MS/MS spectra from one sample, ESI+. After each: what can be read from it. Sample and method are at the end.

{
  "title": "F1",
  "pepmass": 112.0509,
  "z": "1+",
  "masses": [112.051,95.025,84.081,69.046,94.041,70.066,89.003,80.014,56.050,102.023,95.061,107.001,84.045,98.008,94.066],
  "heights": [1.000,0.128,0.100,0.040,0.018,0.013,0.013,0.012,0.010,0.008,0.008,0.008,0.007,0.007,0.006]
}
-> Losses from the precursor: NH3 to 95.025, H2O to 94.041, HNCO to 69.046. [M+H]+ of C4H5N3O, probably Cytosine, N=c1ccnc(O)[nH]1. Likely class: Diazines. (p = 0.74). RT 20 s.
Candidates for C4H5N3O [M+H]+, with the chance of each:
  Cytosine, N=c1ccnc(O)[nH]1 74%
  not listed 26%

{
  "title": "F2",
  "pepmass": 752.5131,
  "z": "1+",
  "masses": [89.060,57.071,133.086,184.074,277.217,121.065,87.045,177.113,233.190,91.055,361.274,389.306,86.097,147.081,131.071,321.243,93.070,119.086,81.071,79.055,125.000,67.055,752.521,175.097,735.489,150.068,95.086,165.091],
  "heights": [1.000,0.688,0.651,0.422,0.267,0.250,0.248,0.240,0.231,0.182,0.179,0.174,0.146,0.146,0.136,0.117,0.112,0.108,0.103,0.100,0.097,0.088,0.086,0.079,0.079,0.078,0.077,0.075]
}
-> Low-mass fragments fit 131.071 C6H11O3+, 121.065 C8H9O+, 93.070 C7H9+, 91.055 C7H7+, 89.060 C4H9O2+, 87.045 C4H7O2+, 86.097 C5H12N+, 57.071 C4H9+. Often a marker: 91.055 (benzyl or tropylium), 89.060 (polyethylene glycol unit); isomers are possible. Formula candidates: C38H74NO13+ (100% of fragment height). RT 179 s.

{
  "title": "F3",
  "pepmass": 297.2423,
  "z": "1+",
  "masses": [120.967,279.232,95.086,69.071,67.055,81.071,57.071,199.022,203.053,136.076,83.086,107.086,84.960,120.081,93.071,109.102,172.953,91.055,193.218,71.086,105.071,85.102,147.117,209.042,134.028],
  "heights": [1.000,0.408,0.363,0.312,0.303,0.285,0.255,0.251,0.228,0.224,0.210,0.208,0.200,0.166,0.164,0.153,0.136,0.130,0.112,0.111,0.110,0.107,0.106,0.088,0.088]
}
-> Low-mass fragments fit 107.086 C8H11+, 95.086 C7H11+, 93.071 C7H9+, 83.086 C6H11+, 81.071 C6H9+, 69.071 C5H9+, 67.055 C5H7+, 57.071 C4H9+. RT 32 s.

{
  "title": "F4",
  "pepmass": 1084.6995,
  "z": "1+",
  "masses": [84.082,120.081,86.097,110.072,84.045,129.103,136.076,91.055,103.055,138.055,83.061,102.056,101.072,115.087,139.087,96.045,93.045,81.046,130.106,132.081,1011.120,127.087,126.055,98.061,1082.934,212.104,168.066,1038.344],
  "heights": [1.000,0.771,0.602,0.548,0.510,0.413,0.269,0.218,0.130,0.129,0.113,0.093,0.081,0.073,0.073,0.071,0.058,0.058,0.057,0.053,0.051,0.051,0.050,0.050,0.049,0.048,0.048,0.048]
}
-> Low-mass fragments fit 129.103 C6H13N2O+, 120.081 C8H10N+, 110.072 C5H8N3+, 103.055 C8H7+, 91.055 C7H7+, 86.097 C5H12N+, 84.082 C5H10N+, 84.045 C4H6NO+. Often a marker: 120.081 (phenylalanine immonium), 110.072 (histidine immonium), 91.055 (benzyl or tropylium); isomers are possible. RT 358 s.

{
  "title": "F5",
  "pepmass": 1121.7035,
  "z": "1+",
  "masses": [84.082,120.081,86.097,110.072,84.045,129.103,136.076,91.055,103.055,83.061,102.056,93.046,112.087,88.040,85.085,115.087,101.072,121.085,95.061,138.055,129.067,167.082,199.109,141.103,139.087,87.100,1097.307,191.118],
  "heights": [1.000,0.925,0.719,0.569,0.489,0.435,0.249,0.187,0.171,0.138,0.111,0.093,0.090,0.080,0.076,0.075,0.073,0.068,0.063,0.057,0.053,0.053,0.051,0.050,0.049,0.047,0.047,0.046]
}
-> Low-mass fragments fit 129.103 C6H13N2O+, 120.081 C8H10N+, 110.072 C5H8N3+, 103.055 C8H7+, 91.055 C7H7+, 86.097 C5H12N+, 84.082 C5H10N+, 84.045 C4H6NO+. Often a marker: 120.081 (phenylalanine immonium), 110.072 (histidine immonium), 91.055 (benzyl or tropylium); isomers are possible. RT 360 s.

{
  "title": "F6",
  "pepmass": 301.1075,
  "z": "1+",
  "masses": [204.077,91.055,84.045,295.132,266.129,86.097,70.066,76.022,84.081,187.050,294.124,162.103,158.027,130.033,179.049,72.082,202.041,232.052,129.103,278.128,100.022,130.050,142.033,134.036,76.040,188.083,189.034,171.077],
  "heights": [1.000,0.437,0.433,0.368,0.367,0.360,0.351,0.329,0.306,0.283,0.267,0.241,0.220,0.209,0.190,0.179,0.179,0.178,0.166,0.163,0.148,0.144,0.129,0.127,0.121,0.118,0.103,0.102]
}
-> Low-mass fragments fit 162.103 C9H12N3+, 130.050 C5H8NO3+, 91.055 C7H7+, 86.097 C5H12N+, 84.081 C5H10N+, 84.045 C4H6NO+, 72.082 C4H10N+, 70.066 C4H8N+. Often a marker: 91.055 (benzyl or tropylium), 86.097 (leucine or isoleucine immonium), 84.081 (lysine or pipecolate immonium); isomers are possible. Formula candidates: C10H17N6O3S+ (80% of fragment height). RT 135 s.

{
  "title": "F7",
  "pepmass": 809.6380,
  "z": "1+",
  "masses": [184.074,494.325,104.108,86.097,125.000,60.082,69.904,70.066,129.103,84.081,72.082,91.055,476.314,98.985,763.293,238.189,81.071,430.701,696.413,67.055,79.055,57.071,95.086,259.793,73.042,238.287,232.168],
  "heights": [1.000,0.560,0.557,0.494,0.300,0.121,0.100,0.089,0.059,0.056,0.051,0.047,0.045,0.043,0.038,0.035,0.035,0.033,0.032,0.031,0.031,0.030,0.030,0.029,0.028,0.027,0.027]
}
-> Low-mass fragments fit 129.103 C6H13N2O+, 104.108 C5H14NO+, 86.097 C5H12N+, 84.081 C5H10N+, 72.082 C4H10N+, 70.066 C4H8N+, 60.082 C3H10N+. Often a marker: 104.108 (choline); isomers are possible. RT 172 s.

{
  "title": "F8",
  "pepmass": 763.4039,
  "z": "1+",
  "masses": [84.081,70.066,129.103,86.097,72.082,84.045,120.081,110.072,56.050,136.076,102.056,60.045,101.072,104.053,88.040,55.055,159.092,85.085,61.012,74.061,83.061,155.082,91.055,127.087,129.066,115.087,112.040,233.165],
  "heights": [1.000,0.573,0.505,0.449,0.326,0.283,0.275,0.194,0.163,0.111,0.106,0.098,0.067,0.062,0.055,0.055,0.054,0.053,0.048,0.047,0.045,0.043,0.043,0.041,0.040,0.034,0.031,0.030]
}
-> Low-mass fragments fit 120.081 C8H10N+, 110.072 C5H8N3+, 86.097 C5H12N+, 84.081 C5H10N+, 84.045 C4H6NO+, 72.082 C4H10N+, 70.066 C4H8N+, 56.050 C3H6N+. Often a marker: 120.081 (phenylalanine immonium), 110.072 (histidine immonium), 86.097 (leucine or isoleucine immonium); isomers are possible. RT 140 s.

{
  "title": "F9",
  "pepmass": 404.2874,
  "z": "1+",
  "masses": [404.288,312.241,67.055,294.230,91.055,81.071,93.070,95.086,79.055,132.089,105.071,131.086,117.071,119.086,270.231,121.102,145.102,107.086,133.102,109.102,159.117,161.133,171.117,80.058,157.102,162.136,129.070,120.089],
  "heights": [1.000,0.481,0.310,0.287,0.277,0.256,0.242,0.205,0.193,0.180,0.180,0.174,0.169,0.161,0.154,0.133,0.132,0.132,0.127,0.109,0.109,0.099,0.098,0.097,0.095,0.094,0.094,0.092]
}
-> Low-mass fragments fit 131.086 C10H11+, 105.071 C8H9+, 95.086 C7H11+, 93.070 C7H9+, 91.055 C7H7+, 81.071 C6H9+, 79.055 C6H7+, 67.055 C5H7+. Often a marker: 91.055 (benzyl or tropylium); isomers are possible. RT 189 s.

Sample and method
Source: Mus musculus
Mass spectrometer: Q Exactive Plus
Method: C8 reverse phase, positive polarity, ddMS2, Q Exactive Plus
Material: lung tissue
Extract: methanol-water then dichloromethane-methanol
Latitude and longitude as deposited: 35.19 N, 97.44 W
Health: influenza
Treatment: influenza A virus infection
Study: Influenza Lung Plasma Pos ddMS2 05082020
